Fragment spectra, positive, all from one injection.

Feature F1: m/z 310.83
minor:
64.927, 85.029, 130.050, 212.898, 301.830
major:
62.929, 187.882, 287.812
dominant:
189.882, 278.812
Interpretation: Likely inorganic or metal-containing ion. RT = 7.5 min

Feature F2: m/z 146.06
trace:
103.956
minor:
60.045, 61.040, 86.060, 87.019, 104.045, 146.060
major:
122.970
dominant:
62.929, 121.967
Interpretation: Not annotated. RT = 7.2 min

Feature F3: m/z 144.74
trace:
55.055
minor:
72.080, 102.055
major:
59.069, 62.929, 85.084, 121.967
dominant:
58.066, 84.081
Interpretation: No annotation. RT = 9.6 min

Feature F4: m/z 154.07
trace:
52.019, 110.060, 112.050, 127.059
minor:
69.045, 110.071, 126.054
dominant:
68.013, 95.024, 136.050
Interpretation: No confident match or formula. RT = 7.5 min

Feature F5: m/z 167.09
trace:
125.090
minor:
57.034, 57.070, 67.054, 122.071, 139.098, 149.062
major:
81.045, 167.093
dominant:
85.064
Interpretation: Small ions: 67.054 C5H7+, 57.070 C4H9+. RT = 7.5 min

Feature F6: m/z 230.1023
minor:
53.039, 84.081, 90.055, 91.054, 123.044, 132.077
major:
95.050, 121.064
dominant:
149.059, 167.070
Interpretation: Small ions: 123.044 C7H7O2+, 95.050 C6H7O+, 91.054 C7H7+, 90.055 C3H8NO2+, 84.081 C5H10N+, 53.039 C4H5+. RT = 4.3 min

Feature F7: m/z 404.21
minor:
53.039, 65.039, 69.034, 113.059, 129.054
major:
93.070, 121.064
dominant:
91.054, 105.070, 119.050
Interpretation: Small ions: 129.054 C6H9O3+, 121.064 C8H9O+, 105.070 C8H9+, 93.070 C7H9+, 91.054 C7H7+, 69.034 C4H5O+, 65.039 C5H5+, 53.039 C4H5+. RT = 3.5 min

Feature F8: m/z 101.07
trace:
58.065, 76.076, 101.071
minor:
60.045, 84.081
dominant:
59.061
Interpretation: Small ions: 60.045 C2H6NO+, 59.061 C2H7N2+. RT = 9.8 min

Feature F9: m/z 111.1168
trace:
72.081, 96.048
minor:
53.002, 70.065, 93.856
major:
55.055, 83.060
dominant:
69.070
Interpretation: Small ions: 69.070 C5H9+, 55.055 C4H7+. RT = 0.9 min

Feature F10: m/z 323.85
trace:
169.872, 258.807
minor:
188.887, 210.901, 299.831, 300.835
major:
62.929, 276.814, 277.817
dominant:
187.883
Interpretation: Likely inorganic or metal-containing ion. RT = 7.6 min

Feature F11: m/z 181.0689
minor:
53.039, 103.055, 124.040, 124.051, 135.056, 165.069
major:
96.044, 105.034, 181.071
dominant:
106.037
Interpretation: Ion formula C9H10NO3+; adduct and structure open. What was isolated is the M+1 isotope of that ion. RT = 6.5 min

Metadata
Sample origin: Homo sapiens
Acquired on: Q Exactive
Study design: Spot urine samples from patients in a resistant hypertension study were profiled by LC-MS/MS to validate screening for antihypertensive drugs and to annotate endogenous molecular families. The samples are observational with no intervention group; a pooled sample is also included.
Smoking: ExSmoker
Clinical group: resistant hypertension patients
Extract: chloroform/methanol/water (1:3:1)
Material: urine
Method: pHILIC, Q Exactive, positive mode MS/MS
Title: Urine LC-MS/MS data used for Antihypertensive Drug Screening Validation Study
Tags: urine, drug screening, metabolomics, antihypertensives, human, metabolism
